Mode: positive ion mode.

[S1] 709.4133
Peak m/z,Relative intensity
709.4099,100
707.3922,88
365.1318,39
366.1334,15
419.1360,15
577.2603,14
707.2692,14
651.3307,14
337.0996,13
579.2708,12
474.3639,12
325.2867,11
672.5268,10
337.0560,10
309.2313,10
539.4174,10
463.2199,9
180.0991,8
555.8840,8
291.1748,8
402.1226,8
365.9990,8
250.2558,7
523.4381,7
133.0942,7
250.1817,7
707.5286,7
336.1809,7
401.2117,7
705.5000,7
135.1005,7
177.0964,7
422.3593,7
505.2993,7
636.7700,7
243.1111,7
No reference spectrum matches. No confident formula. Fragments with one fitting formula: 135.1005 C6H15O3+. RT 8.4 min.

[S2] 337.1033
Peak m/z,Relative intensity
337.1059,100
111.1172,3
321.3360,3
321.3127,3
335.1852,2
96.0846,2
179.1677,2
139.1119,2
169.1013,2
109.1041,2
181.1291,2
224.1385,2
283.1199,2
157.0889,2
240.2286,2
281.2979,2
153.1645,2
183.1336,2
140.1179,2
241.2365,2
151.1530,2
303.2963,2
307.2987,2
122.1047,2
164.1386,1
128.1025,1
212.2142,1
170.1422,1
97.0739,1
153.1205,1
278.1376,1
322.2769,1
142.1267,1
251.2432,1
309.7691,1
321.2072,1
Ion formula probably C18H18NaO5+. Another ion of the same compound would help confirm this. RT 8.4 min.

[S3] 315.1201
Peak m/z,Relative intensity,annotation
149.0584,100,C9H9O2+ (piece *CCOC(=O)c1ccccc1)
150.0657,28,
149.0261,25,
313.2985,20,
150.0410,17,
149.0087,15,
295.2205,12,
313.1458,12,
313.3357,11,
209.1179,10,
121.0949,8,
228.1835,8,
[M+H]+ of C18H18O5, probably Diethylene glycol dibenzoate, O=C(OCCOCCOC(=O)c1ccccc1)c1ccccc1. This scan alone may not settle the call. Confidence 0.87. RT 8.5 min.
Candidates for C18H18O5 [M+H]+, with the chance of each: Diethylene glycol dibenzoate, O=C(OCCOCCOC(=O)c1ccccc1)c1ccccc1, p=0.87; other, p=0.13

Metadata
Source given for the study: environmental samples
MS platform: maXis
Study design: Soil swabs were collected near human cadavers placed outdoors at three facilities across four seasons to follow metabolite changes during decomposition. Blank swabs and solvent blanks were included.
Treatment: cadaver decomposition
Method: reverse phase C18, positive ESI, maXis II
Setting: temperate forest facility
Material: soil swab near human cadaver
Project: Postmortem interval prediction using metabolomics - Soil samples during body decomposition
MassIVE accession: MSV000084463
